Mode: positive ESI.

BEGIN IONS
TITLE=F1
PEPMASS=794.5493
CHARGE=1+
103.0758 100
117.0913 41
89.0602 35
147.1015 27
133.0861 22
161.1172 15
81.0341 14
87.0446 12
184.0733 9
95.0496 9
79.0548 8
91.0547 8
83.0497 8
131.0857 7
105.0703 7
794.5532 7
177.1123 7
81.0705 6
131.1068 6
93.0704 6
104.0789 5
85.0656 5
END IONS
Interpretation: Low-mass fragments fit 161.1172 C8H17O3+, 147.1015 C7H15O3+, 133.0861 C6H13O3+, 131.1068 C7H15O2+, 131.0857 C10H11+, 117.0913 C6H13O2+, 105.0703 C8H9+, 103.0758 C5H11O2+, 95.0496 C6H7O+, 93.0704 C7H9+, 91.0547 C7H7+, 89.0602 C4H9O2+, 87.0446 C4H7O2+, 83.0497 C5H7O+, 81.0705 C6H9+, 81.0341 C5H5O+, 79.0548 C6H7+. Often a marker: 133.0861 (polyethylene glycol unit), 89.0602 (polyethylene glycol unit); isomers are possible. Eluted at 244 s.

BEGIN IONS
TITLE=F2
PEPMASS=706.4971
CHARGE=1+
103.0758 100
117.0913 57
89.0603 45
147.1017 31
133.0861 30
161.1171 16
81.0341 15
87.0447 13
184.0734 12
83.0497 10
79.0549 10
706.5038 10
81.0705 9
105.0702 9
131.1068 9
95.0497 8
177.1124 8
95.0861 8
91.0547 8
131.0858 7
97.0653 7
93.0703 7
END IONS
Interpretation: Low-mass fragments fit 161.1171 C8H17O3+, 147.1017 C7H15O3+, 133.0861 C6H13O3+, 131.1068 C7H15O2+, 131.0858 C10H11+, 117.0913 C6H13O2+, 105.0702 C8H9+, 103.0758 C5H11O2+, 97.0653 C6H9O+, 95.0861 C7H11+, 95.0497 C6H7O+, 93.0703 C7H9+, 91.0547 C7H7+, 89.0603 C4H9O2+, 87.0447 C4H7O2+, 83.0497 C5H7O+, 81.0705 C6H9+, 81.0341 C5H5O+, 79.0549 C6H7+. Often a marker: 133.0861 (polyethylene glycol unit), 89.0603 (polyethylene glycol unit); isomers are possible. Eluted at 245 s.

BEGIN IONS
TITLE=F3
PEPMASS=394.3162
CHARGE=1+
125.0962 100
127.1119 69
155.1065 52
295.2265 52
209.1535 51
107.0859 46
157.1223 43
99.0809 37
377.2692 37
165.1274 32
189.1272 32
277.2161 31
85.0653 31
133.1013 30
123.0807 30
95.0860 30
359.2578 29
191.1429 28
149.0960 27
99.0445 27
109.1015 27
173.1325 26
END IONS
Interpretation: Tentative formulas, best first: C20H44NO6+ (91% of fragment height). Under C20H44NO6+: fragments: 295.2265 C18H31O3+, 277.2161 C18H29O2+, 209.1535 C13H21O2+, 191.1429 C13H19O+, 189.1272 C13H17O+, 173.1325 C13H17+, 165.1274 C11H17O+, 157.1223 C9H17O2+, 155.1065 C9H15O2+, 149.0960 C10H13O+, 133.1013 C10H13+, 127.1119 C8H15O+, 125.0962 C8H13O+, 123.0807 C8H11O+, 109.1015 C8H13+, 107.0859 C8H11+, 99.0809 C6H11O+, 99.0445 C5H7O2+, 95.0860 C7H11+, 85.0653 C5H9O+. Eluted at 252 s.

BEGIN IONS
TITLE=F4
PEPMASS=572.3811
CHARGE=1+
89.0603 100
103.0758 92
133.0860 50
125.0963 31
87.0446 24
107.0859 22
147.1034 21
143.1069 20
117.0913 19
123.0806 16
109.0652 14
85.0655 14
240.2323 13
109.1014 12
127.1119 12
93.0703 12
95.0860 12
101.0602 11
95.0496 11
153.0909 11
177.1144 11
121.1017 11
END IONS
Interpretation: Low-mass fragments fit 143.1069 C8H15O2+, 133.0860 C6H13O3+, 127.1119 C8H15O+, 125.0963 C8H13O+, 123.0806 C8H11O+, 121.1017 C9H13+, 117.0913 C6H13O2+, 109.1014 C8H13+, 109.0652 C7H9O+, 107.0859 C8H11+, 103.0758 C5H11O2+, 101.0602 C5H9O2+, 95.0860 C7H11+, 95.0496 C6H7O+, 93.0703 C7H9+, 89.0603 C4H9O2+, 87.0446 C4H7O2+, 85.0655 C5H9O+. Often a marker: 133.0860 (polyethylene glycol unit), 89.0603 (polyethylene glycol unit); isomers are possible. Tentative formulas, best first: C30H54NO9+ (95% of fragment height). Eluted at 255 s.

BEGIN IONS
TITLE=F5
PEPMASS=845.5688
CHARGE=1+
240.2320 100 C15H30NO+
423.2885 23
241.2353 16
424.2914 6
END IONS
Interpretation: Best ion formula, uncertain: C40H85N4O10S2+. Eluted at 257 s.
Possible structures for C20H42N2O5S [2M+H]+ (probability): 30% CCCCCCCCCCCC(=O)NCCC[N+](C)(C)CC(O)CS(=O)(=O)[O-] | 70% none of these

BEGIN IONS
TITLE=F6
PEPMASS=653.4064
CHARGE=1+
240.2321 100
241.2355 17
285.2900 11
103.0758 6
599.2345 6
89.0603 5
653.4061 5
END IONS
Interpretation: Low-mass fragments fit 103.0758 C5H11O2+, 89.0603 C4H9O2+. Eluted at 258 s.

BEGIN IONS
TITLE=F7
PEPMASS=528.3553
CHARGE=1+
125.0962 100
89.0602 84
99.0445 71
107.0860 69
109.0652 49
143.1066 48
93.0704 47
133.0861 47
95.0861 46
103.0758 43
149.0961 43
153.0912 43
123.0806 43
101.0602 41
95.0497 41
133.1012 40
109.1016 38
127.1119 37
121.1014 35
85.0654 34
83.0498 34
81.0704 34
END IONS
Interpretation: Low-mass fragments fit 149.0961 C10H13O+, 143.1066 C8H15O2+, 133.1012 C10H13+, 133.0861 C6H13O3+, 127.1119 C8H15O+, 125.0962 C8H13O+, 123.0806 C8H11O+, 121.1014 C9H13+, 109.1016 C8H13+, 109.0652 C7H9O+, 107.0860 C8H11+, 103.0758 C5H11O2+, 101.0602 C5H9O2+, 99.0445 C5H7O2+, 95.0861 C7H11+, 95.0497 C6H7O+, 93.0704 C7H9+, 89.0602 C4H9O2+, 85.0654 C5H9O+, 83.0498 C5H7O+, 81.0704 C6H9+. Often a marker: 133.0861 (polyethylene glycol unit), 89.0602 (polyethylene glycol unit); isomers are possible. Eluted at 262 s.

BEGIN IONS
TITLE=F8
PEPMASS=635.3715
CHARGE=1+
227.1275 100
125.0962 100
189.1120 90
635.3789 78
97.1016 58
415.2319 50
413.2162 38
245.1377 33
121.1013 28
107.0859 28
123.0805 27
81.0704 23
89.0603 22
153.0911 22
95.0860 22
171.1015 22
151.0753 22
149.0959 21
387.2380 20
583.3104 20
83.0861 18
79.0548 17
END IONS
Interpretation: Low-mass fragments fit 171.1015 C9H15O3+, 149.0959 C10H13O+, 125.0962 C8H13O+, 123.0805 C8H11O+, 121.1013 C9H13+, 107.0859 C8H11+, 97.1016 C7H13+, 95.0860 C7H11+, 89.0603 C4H9O2+, 83.0861 C6H11+, 81.0704 C6H9+, 79.0548 C6H7+. Often a marker: 89.0603 (polyethylene glycol unit); isomers are possible. Tentative formulas, best first: C35H56O8P+ (96% of fragment height). Eluted at 263 s.

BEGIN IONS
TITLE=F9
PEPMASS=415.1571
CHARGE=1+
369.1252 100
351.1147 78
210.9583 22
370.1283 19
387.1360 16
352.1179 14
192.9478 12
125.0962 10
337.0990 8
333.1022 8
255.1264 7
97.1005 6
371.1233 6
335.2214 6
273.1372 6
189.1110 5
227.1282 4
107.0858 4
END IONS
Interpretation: Best ion formula, uncertain: C17H28NaO10+. The call may need more than this one scan. Some main peaks are unassigned, so the spectrum may be mixed. Eluted at 270 s.

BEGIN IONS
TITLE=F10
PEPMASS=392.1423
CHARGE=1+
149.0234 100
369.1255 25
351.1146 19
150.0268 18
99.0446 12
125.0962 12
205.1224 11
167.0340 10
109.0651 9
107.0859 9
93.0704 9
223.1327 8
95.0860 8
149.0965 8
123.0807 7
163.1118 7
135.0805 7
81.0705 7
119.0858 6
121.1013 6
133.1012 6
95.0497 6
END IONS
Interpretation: Low-mass fragments fit 163.1118 C11H15O+, 149.0965 C10H13O+, 135.0805 C9H11O+, 133.1012 C10H13+, 125.0962 C8H13O+, 123.0807 C8H11O+, 121.1013 C9H13+, 119.0858 C9H11+, 109.0651 C7H9O+, 107.0859 C8H11+, 99.0446 C5H7O2+, 95.0860 C7H11+, 95.0497 C6H7O+, 93.0704 C7H9+, 81.0705 C6H9+. Eluted at 271 s.

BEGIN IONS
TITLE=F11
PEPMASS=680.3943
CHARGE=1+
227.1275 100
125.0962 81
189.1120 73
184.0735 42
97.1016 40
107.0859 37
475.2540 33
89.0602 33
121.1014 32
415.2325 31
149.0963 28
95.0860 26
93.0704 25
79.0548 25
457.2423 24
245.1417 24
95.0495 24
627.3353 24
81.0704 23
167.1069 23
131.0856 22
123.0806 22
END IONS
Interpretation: Low-mass fragments fit 149.0963 C10H13O+, 131.0856 C10H11+, 125.0962 C8H13O+, 123.0806 C8H11O+, 121.1014 C9H13+, 107.0859 C8H11+, 97.1016 C7H13+, 95.0860 C7H11+, 95.0495 C6H7O+, 93.0704 C7H9+, 89.0602 C4H9O2+, 81.0704 C6H9+, 79.0548 C6H7+. Often a marker: 89.0602 (polyethylene glycol unit); isomers are possible. Eluted at 272 s.

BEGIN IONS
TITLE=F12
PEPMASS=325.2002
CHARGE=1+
95.0860 100 C7H11+
107.0859 85 C8H11+
99.0809 77 C6H11O+
93.0703 72 C7H9+
81.0705 70 C6H9+
123.0806 64 C8H11O+
291.1948 63
137.0961 61 C9H13O+
109.1015 61 C8H13+
125.0962 59 C8H13O+
289.1843 54
121.1015 50 C9H13+
109.0651 47 C7H9O+
111.0807 47 C7H11O+
95.0496 45 C6H7O+
133.1013 44 C10H13+
119.0857 43 C9H11+
105.0703 42 C8H9+
153.0909 40 C9H13O2+
99.0444 37 C5H7O2+
151.1116 36 C10H15O+
191.1064 36 C12H15O2+
END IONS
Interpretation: A weak lead: FA 18:4;O3, C18H28O5, [M+H]+. Eluted at 273 s.

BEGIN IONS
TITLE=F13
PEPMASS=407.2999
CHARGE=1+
157.1223 100 C9H17O2+
99.0809 49 C6H11O+
115.0757 49 C6H11O2+
81.0705 30 C6H9+
117.0912 22 C6H13O2+
97.0652 19 C6H9O+
107.0859 17 C8H11+
99.0445 17 C5H7O2+
125.0963 16 C8H13O+
95.0860 16 C7H11+
109.0651 13 C7H9O+
158.1259 12
123.0806 11 C8H11O+
93.0705 11 C7H9+
101.0965 11 C6H13O+
133.1013 11 C10H13+
95.0496 11 C6H7O+
171.1379 11 C10H19O2+
121.1014 10 C9H13+
127.1120 10 C8H15O+
149.0959 10 C10H13O+
257.0444 10
END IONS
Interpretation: Ion C21H43O7+, likely [M+H]+ of C21H42O7; structure open. Eluted at 273 s.
Possible structures for C21H42O7 [M+H]+ (probability): 46% C=CCOCC(C)OCC(C)OCC(C)OCC(C)OCC(C)OCC(C)O | 54% none of these

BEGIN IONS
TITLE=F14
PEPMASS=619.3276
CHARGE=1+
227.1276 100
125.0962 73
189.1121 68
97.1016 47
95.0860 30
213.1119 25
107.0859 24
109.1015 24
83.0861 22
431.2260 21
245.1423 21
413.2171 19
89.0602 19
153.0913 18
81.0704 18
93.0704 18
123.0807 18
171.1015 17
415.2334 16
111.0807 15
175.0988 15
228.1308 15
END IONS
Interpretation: Tentative formulas, best first: C37H47O8+ (91% of fragment height); C32H52NaO8S+ (96% of fragment height). The first would be C37H46O8 as [M+H]+. Under C37H47O8+: fragments: 415.2334 C21H35O8+, 413.2171 C21H33O8+, 227.1276 C12H19O4+, 213.1119 C11H17O4+, 189.1121 C9H17O4+, 171.1015 C9H15O3+, 153.0913 C9H13O2+, 125.0962 C8H13O+, 123.0807 C8H11O+, 111.0807 C7H11O+, 109.1015 C8H13+, 107.0859 C8H11+, 97.1016 C7H13+, 95.0860 C7H11+, 93.0704 C7H9+, 83.0861 C6H11+, 81.0704 C6H9+. Eluted at 273 s.

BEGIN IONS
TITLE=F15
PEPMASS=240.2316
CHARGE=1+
240.2320 100 C15H30NO+ precursor
95.0860 18 C7H11+
81.0705 15 C6H9+
109.1015 11 C8H13+
211.2054 8 C14H27O+ (loss of CH3N)
83.0862 7 C6H11+
123.1170 6 C9H15+
107.0858 6 C8H11+
212.2088 6
97.1017 5 C7H13+
85.0654 5 C5H9O+
121.1013 5 C9H13+
99.0808 5 C6H11O+
96.0893 4
93.0704 4 C7H9+
99.0446 4
183.1744 4 C12H23O+ (loss of C3H7N)
95.0496 4 C6H7O+
85.1017 3 C6H13+
125.0962 3 C8H13O+
137.0964 3
109.0652 3 C7H9O+
END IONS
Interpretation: Best ion formula, uncertain: C15H30NO+. Eluted at 275 s.

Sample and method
Species: Homo sapiens
MS platform: Q Exactive
Preparation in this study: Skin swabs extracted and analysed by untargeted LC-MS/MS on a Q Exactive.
Material: skin swab
Dataset: MS Person Group 2
